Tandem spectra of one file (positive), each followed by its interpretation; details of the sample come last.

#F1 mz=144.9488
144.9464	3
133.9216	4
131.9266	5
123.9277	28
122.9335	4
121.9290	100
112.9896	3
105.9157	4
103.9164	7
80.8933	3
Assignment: Reads as inorganic or metal-containing ion. (p = 0.80). Observed at 467 s.

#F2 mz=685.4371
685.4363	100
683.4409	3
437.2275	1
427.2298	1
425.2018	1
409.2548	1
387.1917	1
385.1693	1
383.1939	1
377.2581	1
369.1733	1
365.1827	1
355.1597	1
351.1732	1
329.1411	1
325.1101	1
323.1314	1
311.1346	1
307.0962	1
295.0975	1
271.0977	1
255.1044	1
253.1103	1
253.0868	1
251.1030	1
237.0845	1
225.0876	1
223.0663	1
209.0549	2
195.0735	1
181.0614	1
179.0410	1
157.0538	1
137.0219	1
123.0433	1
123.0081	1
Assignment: Composition C42H63NaO4P+; not identified further. Another ion of the same compound would help confirm this. Observed at 468 s.

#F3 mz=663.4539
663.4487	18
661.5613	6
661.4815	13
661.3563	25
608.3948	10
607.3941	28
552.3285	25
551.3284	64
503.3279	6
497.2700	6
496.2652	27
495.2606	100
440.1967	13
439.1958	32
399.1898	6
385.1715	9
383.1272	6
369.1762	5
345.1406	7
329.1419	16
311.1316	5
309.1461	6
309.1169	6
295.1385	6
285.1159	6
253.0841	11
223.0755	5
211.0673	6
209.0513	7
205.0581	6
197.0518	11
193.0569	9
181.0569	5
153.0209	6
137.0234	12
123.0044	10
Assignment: Peaks explained: 551.3284 C34H48O4P+, 503.3279 C30H48O4P+. Composition C42H64O4P+; not identified further. Much of the strong signal is not assigned to this ion. Observed at 476 s.

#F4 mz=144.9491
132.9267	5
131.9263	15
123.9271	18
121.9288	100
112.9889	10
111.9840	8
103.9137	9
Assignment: Reads as inorganic or metal-containing ion. (p = 0.80). Observed at 504 s.

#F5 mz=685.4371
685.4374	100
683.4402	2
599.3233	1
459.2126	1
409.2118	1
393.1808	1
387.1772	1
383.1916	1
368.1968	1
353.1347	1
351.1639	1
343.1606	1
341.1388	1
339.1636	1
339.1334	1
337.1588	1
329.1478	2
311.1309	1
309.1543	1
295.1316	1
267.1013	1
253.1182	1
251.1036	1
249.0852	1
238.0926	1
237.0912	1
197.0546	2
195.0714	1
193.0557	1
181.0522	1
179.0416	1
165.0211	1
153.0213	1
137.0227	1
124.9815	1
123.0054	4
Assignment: Composition C42H63NaO4P+; not identified further. Another ion of the same compound would help confirm this. Observed at 507 s.

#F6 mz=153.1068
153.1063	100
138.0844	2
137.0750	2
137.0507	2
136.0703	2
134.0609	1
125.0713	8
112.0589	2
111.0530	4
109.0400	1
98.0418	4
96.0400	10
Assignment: Not annotated. Observed at 521 s.

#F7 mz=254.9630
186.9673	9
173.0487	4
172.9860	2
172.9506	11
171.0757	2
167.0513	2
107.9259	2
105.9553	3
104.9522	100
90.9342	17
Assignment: Reads as inorganic or metal-containing ion. (p = 0.80). Observed at 525 s.

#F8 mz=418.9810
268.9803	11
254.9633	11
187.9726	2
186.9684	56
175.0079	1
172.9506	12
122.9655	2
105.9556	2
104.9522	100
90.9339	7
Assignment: Reads as inorganic or metal-containing ion. (p = 0.80). Observed at 527 s.

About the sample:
Acquired on: impact HD
Run type: pooled QC
Data set: Pseudo-nitzschia multistriata
MassIVE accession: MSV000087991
